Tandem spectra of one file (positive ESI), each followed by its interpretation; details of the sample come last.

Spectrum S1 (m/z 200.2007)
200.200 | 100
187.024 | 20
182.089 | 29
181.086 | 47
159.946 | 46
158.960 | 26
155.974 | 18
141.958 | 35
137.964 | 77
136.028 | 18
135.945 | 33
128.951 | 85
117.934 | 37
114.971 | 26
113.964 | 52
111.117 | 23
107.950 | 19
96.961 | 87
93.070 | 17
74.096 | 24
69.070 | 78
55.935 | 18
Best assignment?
Tentative composition C12H26NO+. A better scan would help confirm this. Much of the strong signal is not assigned to this ion. Retention 421 s.

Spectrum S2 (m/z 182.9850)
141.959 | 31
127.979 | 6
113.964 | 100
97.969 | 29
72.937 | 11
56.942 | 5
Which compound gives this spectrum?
Likely inorganic or metal-containing ion. Confidence 0.80. Retention 413 s.

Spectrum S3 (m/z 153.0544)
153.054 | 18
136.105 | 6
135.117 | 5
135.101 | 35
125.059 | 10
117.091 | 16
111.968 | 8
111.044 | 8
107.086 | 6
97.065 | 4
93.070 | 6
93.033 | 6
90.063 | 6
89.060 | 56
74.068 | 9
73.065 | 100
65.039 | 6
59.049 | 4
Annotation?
The ion is C8H9O3+. Retention 414 s.

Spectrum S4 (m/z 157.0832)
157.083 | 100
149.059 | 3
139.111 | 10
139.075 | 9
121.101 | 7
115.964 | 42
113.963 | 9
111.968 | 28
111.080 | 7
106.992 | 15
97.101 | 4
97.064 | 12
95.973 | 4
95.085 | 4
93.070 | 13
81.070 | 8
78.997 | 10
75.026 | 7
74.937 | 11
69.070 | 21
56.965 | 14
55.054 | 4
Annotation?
The ion is C6H14NaO3+. This ion alone may not settle the call. Much of the strong signal is not assigned to this ion. Retention 417 s.

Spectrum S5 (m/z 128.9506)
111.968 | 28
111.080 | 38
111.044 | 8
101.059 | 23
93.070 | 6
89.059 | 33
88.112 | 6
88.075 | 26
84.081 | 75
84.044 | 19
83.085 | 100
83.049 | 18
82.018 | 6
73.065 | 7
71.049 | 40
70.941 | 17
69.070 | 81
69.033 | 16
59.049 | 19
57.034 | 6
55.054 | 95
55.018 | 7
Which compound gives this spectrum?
No formula scored well. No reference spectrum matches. Retention 420 s.

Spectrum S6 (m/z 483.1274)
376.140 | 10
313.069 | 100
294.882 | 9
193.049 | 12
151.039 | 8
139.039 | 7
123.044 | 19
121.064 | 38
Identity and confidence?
Candidate ion formulas, none certain: C25H23O10+ (83% of fragment height). Assuming C25H23O10+: fragment formulas: 313.069 C17H13O6+, 193.049 C10H9O4+, 151.039 C8H7O3+, 139.039 C7H7O3+, 123.044 C7H7O2+, 121.064 C8H9O+. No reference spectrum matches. Retention 422 s.

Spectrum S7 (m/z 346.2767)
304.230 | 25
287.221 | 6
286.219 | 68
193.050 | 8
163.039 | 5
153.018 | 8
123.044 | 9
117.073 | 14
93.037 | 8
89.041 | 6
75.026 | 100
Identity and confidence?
Losses from the precursor: C3H6 to 304.230. Candidate ion formulas, none certain: C19H40NO2S+ (70% of fragment height). If right, neutral C19H39NO2S, [M+H]+. Assuming C19H40NO2S+: assigned ions: 304.230 C16H34NO2S+, 286.219 C16H32NOS+, 117.073 C6H13S+, 93.037 C3H9OS+, 89.041 C4H9S+, 75.026 C3H7S+. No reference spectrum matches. Retention 413 s.

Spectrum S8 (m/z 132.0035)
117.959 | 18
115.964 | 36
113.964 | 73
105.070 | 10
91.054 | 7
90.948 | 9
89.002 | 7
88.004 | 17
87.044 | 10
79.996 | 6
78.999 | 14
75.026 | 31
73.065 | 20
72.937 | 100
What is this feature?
No formula scored well. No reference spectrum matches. Retention 419 s.

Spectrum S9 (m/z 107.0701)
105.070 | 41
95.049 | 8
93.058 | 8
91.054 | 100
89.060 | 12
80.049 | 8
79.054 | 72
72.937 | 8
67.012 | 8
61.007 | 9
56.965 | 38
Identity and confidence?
The ion is C4H11O3+. Much of the strong signal is not assigned to this ion. Retention 423 s.

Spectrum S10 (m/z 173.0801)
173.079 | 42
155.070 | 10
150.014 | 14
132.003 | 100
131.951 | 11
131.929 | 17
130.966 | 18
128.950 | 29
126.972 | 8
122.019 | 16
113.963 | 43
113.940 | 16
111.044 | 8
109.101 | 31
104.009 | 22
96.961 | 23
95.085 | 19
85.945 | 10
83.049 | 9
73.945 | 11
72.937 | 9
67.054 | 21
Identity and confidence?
Tentative composition C8H13O4+. The call may need more than this one scan. Much of the strong signal is not assigned to this ion. Retention 427 s.

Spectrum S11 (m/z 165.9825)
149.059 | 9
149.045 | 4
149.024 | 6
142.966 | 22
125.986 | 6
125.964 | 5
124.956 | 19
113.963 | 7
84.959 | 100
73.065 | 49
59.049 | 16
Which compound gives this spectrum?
Likely inorganic or metal-containing ion. Confidence 0.80. Retention 415 s.

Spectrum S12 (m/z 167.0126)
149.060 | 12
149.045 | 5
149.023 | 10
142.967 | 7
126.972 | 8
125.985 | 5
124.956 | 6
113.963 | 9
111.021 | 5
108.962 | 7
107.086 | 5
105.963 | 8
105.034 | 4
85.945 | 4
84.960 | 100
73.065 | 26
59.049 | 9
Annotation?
Fragments with one fitting formula: 59.049 C3H7O+. No formula scored well. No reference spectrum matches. Retention 416 s.

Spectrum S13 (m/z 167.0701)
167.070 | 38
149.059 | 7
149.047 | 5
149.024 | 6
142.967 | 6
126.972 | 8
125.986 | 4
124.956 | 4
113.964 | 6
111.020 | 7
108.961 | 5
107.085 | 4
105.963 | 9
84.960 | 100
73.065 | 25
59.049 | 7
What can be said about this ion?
Likely formula C9H10O3 ([M+H]+, ion C9H11O3+). Much of the strong signal is not assigned to this ion. Retention 412 s.

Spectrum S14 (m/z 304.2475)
286.220 | 40
245.043 | 14
235.871 | 6
190.872 | 4
171.098 | 8
155.034 | 6
151.039 | 9
139.039 | 6
137.059 | 5 [C8H9O2+ (loss of C8H25NO2)]
123.044 | 6 [C7H7O2+ (loss of C9H27NO2)]
111.117 | 100 [C8H15+ (loss of C8H19NO4)]
75.026 | 8
69.070 | 97 [C5H9+]
What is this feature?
Likely 2,2,4-Trimethyl-1,3-pentadienol diisobutyrate, CC(C)C(=O)OCC(C)(C)C(OC(=O)C(C)C)C(C)C or a close isomer (C16H30O4, [M+NH4]+). Confidence 0.74. Retention 423 s.
Candidates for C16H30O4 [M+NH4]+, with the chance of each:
2,2,4-Trimethyl-1,3-pentadienol diisobutyrate, CC(C)C(=O)OCC(C)(C)C(OC(=O)C(C)C)C(C)C, p=42%
other, p=58%

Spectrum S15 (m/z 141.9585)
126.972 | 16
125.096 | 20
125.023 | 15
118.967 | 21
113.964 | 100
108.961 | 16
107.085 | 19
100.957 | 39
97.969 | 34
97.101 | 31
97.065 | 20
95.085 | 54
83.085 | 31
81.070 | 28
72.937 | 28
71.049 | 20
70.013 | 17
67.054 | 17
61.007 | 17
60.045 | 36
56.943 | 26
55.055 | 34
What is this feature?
Probably not a sample metabolite as such: iron adduct ion, FeC3H4NO2+. Confidence 0.97. Retention 422 s.

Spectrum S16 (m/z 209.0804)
209.081 | 20 [C11H13O4+ (precursor)]
194.021 | 8
191.070 | 35 [C11H11O3+ (loss of H2O)]
191.035 | 7
181.049 | 10 [C9H9O4+ (loss of C2H4)]
177.055 | 43 [C10H9O3+ (loss of CH4O)]
163.076 | 11 [C10H11O2+ (loss of CH2O2)]
153.055 | 8 [C8H9O3+ (loss of C3H4O)]
149.060 | 44 [C9H9O2+ (loss of C2H4O2)]
145.028 | 9 [C9H5O2+ (loss of C2H8O2)]
131.049 | 10 [C9H7O+ (loss of C2H6O3)]
127.956 | 11
125.986 | 19
121.065 | 34 [C8H9O+ (loss of C3H4O3)]
103.054 | 8 [C8H7+ (loss of C3H6O4)]
95.085 | 10 [C7H11+ (loss of C4H2O4)]
93.070 | 9 [C7H9+ (loss of C4H4O4)]
84.960 | 100
81.070 | 7 [C6H9+ (loss of C5H4O4)]
74.096 | 8
59.049 | 90 [C3H7O+ (loss of C8H6O3)]
57.070 | 9 [C4H9+ (loss of C7H4O4)]
Best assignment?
The ion is C11H13O4+. Confidence 1.00. Retention 418 s.
Candidates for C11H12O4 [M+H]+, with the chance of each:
Sinapaldehyde, COc1cc(C=CC=O)cc(OC)c1O, p=19%
Methyl ferulate, COC(=O)C=Cc1ccc(O)c(OC)c1, p=6%
other, p=75%

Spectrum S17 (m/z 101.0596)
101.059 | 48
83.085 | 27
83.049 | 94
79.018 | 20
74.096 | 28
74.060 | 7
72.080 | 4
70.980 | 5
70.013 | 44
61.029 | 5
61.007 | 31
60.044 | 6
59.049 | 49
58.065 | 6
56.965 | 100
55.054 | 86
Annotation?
The ion is C5H9O2+. Possibly formed in the source. Retention 419 s.

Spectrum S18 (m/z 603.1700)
331.079 | 8
265.071 | 8 [C13H13O6+]
235.060 | 17 [C12H11O5+]
205.050 | 12 [C11H9O4+]
193.049 | 100 [C10H9O4+]
181.049 | 8 [C9H9O4+]
163.039 | 37 [C9H7O3+]
153.018 | 11 [C7H5O4+]
Identity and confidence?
Tentative composition C29H31O14+. Confidence 0.81. Retention 427 s.

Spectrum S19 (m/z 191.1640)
149.952 | 11
149.023 | 4
131.950 | 5
128.950 | 19
126.971 | 4
125.964 | 5
114.971 | 4
113.963 | 6
105.963 | 37
101.060 | 6 [C5H9O2+ (loss of C5H14O)]
96.961 | 20
73.065 | 5 [C4H9O+ (loss of C6H14O2)]
59.049 | 100 [C3H7O+ (loss of C7H16O2)]
57.070 | 15 [C4H9+ (loss of C6H14O3)]
Which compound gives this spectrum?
Likely formula C10H22O3 ([M+H]+, ion C10H23O3+). Confidence 0.80. Retention 416 s.
Candidates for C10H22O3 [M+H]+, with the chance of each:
1-(1-butoxypropan-2-yloxy)propan-2-ol, CCCCOCC(C)OCC(C)O, p=18%
2-(2-butoxypropoxy)propan-1-ol, CCCCOC(C)COC(C)CO, p=5%
other, p=77%

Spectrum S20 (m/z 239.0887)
239.089 | 17 [C10H16NaO5+ (precursor)]
163.075 | 79 [C10H11O2+ (loss of H5NaO3)]
149.059 | 6 [C9H9O2+ (loss of CH7NaO3)]
123.044 | 4 [C7H7O2+ (loss of C3H9NaO3)]
105.033 | 100 [C7H5O+ (loss of C3H11NaO4)]
91.054 | 6 [C7H7+ (loss of C3H9NaO5)]
89.059 | 6 [C4H9O2+ (loss of C6H7NaO3)]
59.049 | 31 [C3H7O+ (loss of C7H9NaO4)]
What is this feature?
[M+Na]+ of C10H16O5; best candidate, uncertain: Lactone G (AA-DEG), O=C1CCCCC(=O)OCCOCCO1. This ion alone may not settle the call. Confidence 0.58. Retention 418 s.

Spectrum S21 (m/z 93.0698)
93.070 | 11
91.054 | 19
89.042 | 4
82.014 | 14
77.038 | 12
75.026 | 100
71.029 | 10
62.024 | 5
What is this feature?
The ion is C7H9+. Much of the strong signal is not assigned to this ion. Retention 419 s.

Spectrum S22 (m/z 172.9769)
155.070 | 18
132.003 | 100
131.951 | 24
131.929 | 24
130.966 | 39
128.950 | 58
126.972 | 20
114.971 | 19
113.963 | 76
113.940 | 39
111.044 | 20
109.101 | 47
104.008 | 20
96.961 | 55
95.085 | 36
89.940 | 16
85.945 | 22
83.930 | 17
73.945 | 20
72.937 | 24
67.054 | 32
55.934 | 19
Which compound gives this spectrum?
Likely inorganic or metal-containing ion. Confidence 0.80. Retention 413 s.

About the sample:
Organisms in the study include: Aspergillaceae sp., Meruliaceae sp.
Acquired on: Q Exactive Plus
Extract: 50/50 methanol/water
Material: unwetted wood shavings
Study: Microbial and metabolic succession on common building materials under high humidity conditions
